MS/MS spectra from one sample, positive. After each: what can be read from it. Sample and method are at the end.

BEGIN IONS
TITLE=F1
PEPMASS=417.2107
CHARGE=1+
223.169 100 C14H23O2+
180.102 68
224.128 48
182.117 34
205.159 27 C14H21O+
241.180 20 C14H25O3+
85.028 16 C4H5O2+
125.096 13 C8H13O+
168.065 12
71.049 12 C4H7O+
137.096 11 C9H13O+
107.085 10 C8H11+
187.148 9 C14H19+
95.085 8 C7H11+
133.101 8 C10H13+
135.117 8 C10H15+
109.101 7 C8H13+
93.070 6 C7H9+
224.173 6
126.055 6
99.080 6 C6H11O+
177.164 6 C13H21+
81.070 6 C6H9+
114.066 5
207.102 5 C12H15O3+
121.101 5 C9H13+
163.111 5 C11H15O+
205.123 5 C13H17O2+
119.085 4 C9H11+
189.091 4
159.117 4
213.091 3
89.060 3
145.101 3
141.018 3
225.112 3
END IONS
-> Ion formula C20H33O9+; adduct and structure open. This scan alone may not settle the call. RT 201 s.

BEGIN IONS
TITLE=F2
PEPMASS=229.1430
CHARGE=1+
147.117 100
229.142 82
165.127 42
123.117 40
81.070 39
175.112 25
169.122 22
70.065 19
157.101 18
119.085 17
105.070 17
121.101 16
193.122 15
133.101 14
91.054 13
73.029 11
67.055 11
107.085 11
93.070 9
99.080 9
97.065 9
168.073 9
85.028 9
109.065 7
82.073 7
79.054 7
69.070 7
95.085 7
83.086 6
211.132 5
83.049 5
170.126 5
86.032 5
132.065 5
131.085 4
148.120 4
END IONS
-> Neutral losses: 2 H2O to 193.122, 3 H2O to 175.112, C2H4O2 to 169.122, CH2O2 + H2O to 165.127. Fragments with one fitting formula: 169.122 C10H17O2+, 165.127 C11H17O+, 123.117 C9H15+, 121.101 C9H13+, 109.065 C7H9O+, 107.085 C8H11+, 99.080 C6H11O+, 97.065 C6H9O+, 95.085 C7H11+, 93.070 C7H9+, 85.028 C4H5O2+, 83.086 C6H11+, 83.049 C5H7O+, 81.070 C6H9+, 79.054 C6H7+, 73.029 C3H5O2+, 70.065 C4H8N+, 69.070 C5H9+, 67.055 C5H7+. Formula: undetermined. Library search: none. RT 201 s.

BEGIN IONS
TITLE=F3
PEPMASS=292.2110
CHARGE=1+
257.157 100
161.132 77 C12H17+
179.143 64 C12H19O+
95.085 61 C7H11+
275.167 45
99.044 44 C5H7O2+
137.132 44 C10H17+
81.070 42 C6H9+
119.085 28 C9H11+
229.125 19
117.054 19 C5H9O3+
71.049 18 C4H7O+
203.070 18
69.070 18 C5H9+
133.101 18 C10H13+
135.117 16 C10H15+
221.154 15 C14H21O2+
105.070 15 C8H9+
121.101 14 C9H13+
67.054 14 C5H7+
61.011 13
83.086 13 C6H11+
123.080 13 C8H11O+
109.101 12 C8H13+
93.070 12 C7H9+
215.146 10
115.039 10 C5H7O3+
87.044 10 C4H7O2+
107.085 10 C8H11+
169.104 9
97.101 8 C7H13+
91.054 8 C7H7+
239.165 8 C14H23O3+
55.055 7 C4H7+
97.065 7 C6H9O+
258.160 7
END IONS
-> Tentative composition C14H30NO5+. This scan alone may not settle the call. RT 202 s.

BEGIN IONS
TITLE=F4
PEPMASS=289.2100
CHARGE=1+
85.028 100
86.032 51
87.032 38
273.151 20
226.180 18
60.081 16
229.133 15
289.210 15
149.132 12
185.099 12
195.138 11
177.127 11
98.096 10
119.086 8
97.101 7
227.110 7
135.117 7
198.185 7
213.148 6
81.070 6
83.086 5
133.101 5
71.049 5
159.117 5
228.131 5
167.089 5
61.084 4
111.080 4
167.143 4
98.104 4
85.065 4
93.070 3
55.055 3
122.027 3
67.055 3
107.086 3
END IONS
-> Fragments with one fitting formula: 85.028 C4H5O2+, 83.086 C6H11+, 81.070 C6H9+, 60.081 C3H10N+. Formula: undetermined. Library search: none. RT 202 s.

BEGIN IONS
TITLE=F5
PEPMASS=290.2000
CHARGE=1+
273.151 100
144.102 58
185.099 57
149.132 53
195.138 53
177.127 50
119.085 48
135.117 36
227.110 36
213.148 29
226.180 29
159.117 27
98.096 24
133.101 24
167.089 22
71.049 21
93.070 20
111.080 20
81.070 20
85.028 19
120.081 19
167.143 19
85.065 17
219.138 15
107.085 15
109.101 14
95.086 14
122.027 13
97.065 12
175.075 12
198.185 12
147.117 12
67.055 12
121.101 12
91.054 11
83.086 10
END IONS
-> Fragments with one fitting formula: 167.143 C11H19O+, 111.080 C7H11O+, 109.101 C8H13+, 98.096 C6H12N+, 97.065 C6H9O+, 95.086 C7H11+, 85.065 C5H9O+, 85.028 C4H5O2+, 83.086 C6H11+, 81.070 C6H9+, 71.049 C4H7O+, 67.055 C5H7+. Formula: undetermined. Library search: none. RT 203 s.

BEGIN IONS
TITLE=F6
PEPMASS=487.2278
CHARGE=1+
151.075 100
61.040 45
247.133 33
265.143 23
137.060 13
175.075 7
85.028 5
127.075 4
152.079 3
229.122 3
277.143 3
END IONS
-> Formula candidates: C22H35N2O10+ 0.50. If C22H35N2O10+: main product ions: 265.143 C15H21O4+, 247.133 C15H19O3+, 175.075 C11H11O2+, 151.075 C9H11O2+, 137.060 C8H9O2+, 85.028 C4H5O2+. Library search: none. RT 204 s.

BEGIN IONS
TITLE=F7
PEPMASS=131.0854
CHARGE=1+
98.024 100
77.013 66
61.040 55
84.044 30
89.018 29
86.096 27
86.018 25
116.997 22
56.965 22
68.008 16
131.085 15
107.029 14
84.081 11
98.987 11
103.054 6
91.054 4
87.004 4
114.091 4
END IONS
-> Fragments with one fitting formula: 103.054 C8H7+. Formula: undetermined. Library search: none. RT 205 s.

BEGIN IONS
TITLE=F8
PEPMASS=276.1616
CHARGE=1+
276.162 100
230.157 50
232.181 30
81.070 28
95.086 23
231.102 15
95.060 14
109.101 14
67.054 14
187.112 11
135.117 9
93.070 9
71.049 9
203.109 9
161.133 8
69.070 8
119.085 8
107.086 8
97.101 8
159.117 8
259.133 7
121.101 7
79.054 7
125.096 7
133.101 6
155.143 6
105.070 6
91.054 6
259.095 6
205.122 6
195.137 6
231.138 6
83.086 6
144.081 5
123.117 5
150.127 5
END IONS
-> Neutral losses: CH2O2 to 230.157. Fragments with one fitting formula: 161.133 C12H17+, 159.117 C12H15+, 155.143 C10H19O+, 144.081 C10H10N+, 123.117 C9H15+, 109.101 C8H13+, 97.101 C7H13+, 95.086 C7H11+, 83.086 C6H11+, 81.070 C6H9+, 79.054 C6H7+, 71.049 C4H7O+, 69.070 C5H9+, 67.054 C5H7+. Formula: undetermined. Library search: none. RT 205 s.

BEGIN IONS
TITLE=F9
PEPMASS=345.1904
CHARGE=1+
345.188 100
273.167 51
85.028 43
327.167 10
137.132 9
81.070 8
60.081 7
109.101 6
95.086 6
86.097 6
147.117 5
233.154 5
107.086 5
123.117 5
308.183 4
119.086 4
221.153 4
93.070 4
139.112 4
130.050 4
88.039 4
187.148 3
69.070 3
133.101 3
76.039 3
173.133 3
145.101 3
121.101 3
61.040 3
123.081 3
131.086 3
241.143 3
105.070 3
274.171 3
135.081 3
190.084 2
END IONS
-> Fragments with one fitting formula: 173.133 C13H17+, 147.117 C11H15+, 145.101 C11H13+, 139.112 C9H15O+, 137.132 C10H17+, 133.101 C10H13+, 131.086 C10H11+, 130.050 C5H8NO3+, 123.117 C9H15+, 123.081 C8H11O+, 121.101 C9H13+, 119.086 C9H11+, 109.101 C8H13+, 107.086 C8H11+, 105.070 C8H9+, 95.086 C7H11+, 93.070 C7H9+, 88.039 C3H6NO2+, 86.097 C5H12N+, 85.028 C4H5O2+, 81.070 C6H9+, 76.039 C2H6NO2+, 69.070 C5H9+, 60.081 C3H10N+. Formula: undetermined. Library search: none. RT 206 s.

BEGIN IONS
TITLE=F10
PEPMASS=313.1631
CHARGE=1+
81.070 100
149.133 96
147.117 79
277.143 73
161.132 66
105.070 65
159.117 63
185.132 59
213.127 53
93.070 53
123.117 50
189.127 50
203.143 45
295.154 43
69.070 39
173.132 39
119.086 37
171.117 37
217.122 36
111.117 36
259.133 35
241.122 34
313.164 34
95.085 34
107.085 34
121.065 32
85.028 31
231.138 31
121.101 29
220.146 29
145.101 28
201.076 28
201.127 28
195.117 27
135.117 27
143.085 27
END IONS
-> Neutral losses: H2O to 295.154, 2 H2O to 277.143, 3 H2O to 259.133. Fragments with one fitting formula: 173.132 C13H17+, 171.117 C13H15+, 161.132 C12H17+, 159.117 C12H15+, 149.133 C11H17+, 147.117 C11H15+, 145.101 C11H13+, 143.085 C11H11+, 135.117 C10H15+, 123.117 C9H15+, 121.101 C9H13+, 121.065 C8H9O+, 119.086 C9H11+, 111.117 C8H15+, 107.085 C8H11+, 105.070 C8H9+, 95.085 C7H11+, 93.070 C7H9+, 85.028 C4H5O2+, 81.070 C6H9+, 69.070 C5H9+. Formula: undetermined. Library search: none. RT 207 s.

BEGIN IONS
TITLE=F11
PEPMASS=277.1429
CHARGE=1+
230.157 100
81.070 86 C6H9+
95.085 80 C7H11+
67.054 29 C5H7+
231.101 26 C14H15O3+
231.160 26
71.049 26 C4H7O+
155.143 22
178.053 20
69.070 19 C5H9+
109.101 18 C8H13+
259.132 15 C16H19O3+
119.086 15 C9H11+
148.042 15
161.133 14 C12H17+
122.027 14
159.117 14 C12H15+
93.070 13 C7H9+
107.085 13 C8H11+
96.089 13
187.111 12 C13H15O+
185.132 12 C14H17+
55.055 12 C4H7+
105.070 11 C8H9+
277.142 10 C16H21O4+ precursor
121.101 10 C9H13+
82.073 10
135.117 10 C10H15+
88.039 10
83.086 10 C6H11+
213.128 9 C15H17O+
120.011 9
79.054 9 C6H7+
137.132 9 C10H17+
259.096 9
241.122 9 C16H17O2+
END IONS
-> Ion formula C16H21O4+; adduct and structure open. RT 207 s.

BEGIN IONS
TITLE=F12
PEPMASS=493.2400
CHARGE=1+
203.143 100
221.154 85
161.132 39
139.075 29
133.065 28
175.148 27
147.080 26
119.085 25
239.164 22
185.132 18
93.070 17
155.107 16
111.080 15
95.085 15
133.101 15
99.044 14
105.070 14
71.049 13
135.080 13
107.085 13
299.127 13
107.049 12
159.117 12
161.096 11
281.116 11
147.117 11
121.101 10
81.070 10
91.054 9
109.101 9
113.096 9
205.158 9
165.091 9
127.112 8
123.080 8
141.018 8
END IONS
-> Fragments with one fitting formula: 161.132 C12H17+, 159.117 C12H15+, 155.107 C9H15O2+, 147.117 C11H15+, 135.080 C9H11O+, 133.101 C10H13+, 127.112 C8H15O+, 121.101 C9H13+, 119.085 C9H11+, 109.101 C8H13+, 107.085 C8H11+, 107.049 C7H7O+, 105.070 C8H9+, 99.044 C5H7O2+, 95.085 C7H11+, 93.070 C7H9+, 91.054 C7H7+, 81.070 C6H9+, 71.049 C4H7O+. Formula candidates: C24H38NaO9+ 0.25. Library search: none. RT 208 s.

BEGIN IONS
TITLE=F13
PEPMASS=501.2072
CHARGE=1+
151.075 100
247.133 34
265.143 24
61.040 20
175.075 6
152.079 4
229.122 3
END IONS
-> Formula candidates: C22H33N2O11+ 0.61. If C22H33N2O11+: fragments: 265.143 C15H21O4+, 247.133 C15H19O3+, 175.075 C11H11O2+, 151.075 C9H11O2+. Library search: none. RT 208 s.

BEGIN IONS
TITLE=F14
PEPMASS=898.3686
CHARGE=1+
151.075 100 C9H11O2+
265.143 66 C15H21O4+
247.133 50 C15H19O3+
458.202 10 C21H32NO10+
141.018 8 C6H5O4+
266.146 6
175.075 6 C11H11O2+
152.079 4
180.100 4
229.122 3
END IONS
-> C42H60NO20+; most likely C21H28O10 as [2M+NH4]+. No structure assigned. This ion alone may not settle the call. RT 209 s.

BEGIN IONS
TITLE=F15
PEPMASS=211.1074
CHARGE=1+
211.108 100 C10H15N2O3+ precursor
70.065 20 C4H8N+
86.060 14 C4H8NO+
151.112 12
165.128 10
193.122 9
147.117 8
114.055 6 C5H8NO2+
98.060 6 C5H8NO+
133.101 5
175.112 4
81.070 4 C6H9+
105.070 4 C8H9+
119.085 3 C9H11+
93.070 3 C7H9+
95.085 3 C7H11+
91.054 3 C7H7+
107.086 3 C8H11+
67.055 3 C5H7+
95.049 2 C6H7O+
97.065 2 C6H9O+
69.070 2 C5H9+
109.065 2 C7H9O+
83.086 2 C6H11+
109.101 2 C8H13+
83.049 2 C5H7O+
135.081 1 C9H11O+
79.054 1 C6H7+
71.086 1 C5H11+
137.060 1 C8H9O2+
141.066 1 C6H9N2O2+
99.080 1 C6H11O+
192.110 1
123.117 1 C9H15+
131.086 1
121.101 1 C9H13+
END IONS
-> Tentatively Cyclic-Pro-hyp, O=C1C2CC(O)CN2C(=O)C2CCCN12 or a related isomer (C10H14N2O3, [M+H]+). Likely class: Carboxylic acids and derivatives. RT 209 s.
Chance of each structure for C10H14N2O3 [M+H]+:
43% Cyclic-Pro-hyp, O=C1C2CC(O)CN2C(=O)C2CCCN12
57% none of these

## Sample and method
Sample origin: Homo sapiens
Acquired on: Q Exactive
Preparation in this study: Urine analyzed by C18 reversed-phase UHPLC on a Q Exactive mass spectrometer in positive ionization mode.
Run details: method: C18 RP-UHPLC positive mode, Q Exactive; clinical group: healthy; material: urine
Title: SEED Grants - - Urine
